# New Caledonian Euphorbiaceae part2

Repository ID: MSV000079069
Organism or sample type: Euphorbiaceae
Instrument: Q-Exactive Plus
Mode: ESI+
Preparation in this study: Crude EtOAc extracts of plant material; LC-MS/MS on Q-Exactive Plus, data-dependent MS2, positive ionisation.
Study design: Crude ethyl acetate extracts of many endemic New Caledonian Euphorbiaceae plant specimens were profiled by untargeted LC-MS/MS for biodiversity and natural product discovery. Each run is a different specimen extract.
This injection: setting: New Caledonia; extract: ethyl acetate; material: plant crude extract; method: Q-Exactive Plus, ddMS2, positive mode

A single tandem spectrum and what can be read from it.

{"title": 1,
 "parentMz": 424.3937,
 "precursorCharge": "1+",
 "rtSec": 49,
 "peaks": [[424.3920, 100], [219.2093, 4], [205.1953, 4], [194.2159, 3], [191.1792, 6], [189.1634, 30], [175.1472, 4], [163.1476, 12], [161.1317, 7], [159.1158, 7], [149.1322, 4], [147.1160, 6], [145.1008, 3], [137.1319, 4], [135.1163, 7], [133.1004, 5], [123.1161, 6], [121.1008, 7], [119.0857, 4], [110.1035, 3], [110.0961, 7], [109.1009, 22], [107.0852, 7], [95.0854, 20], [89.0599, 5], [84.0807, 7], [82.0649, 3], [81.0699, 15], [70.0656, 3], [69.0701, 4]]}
Small ions: 119.0857 C9H11+, 110.0961 C7H12N+, 109.1009 C8H13+, 107.0852 C8H11+, 95.0854 C7H11+, 89.0599 C4H9O2+, 84.0807 C5H10N+, 82.0649 C5H8N+, 81.0699 C6H9+, 70.0656 C4H8N+, 69.0701 C5H9+.
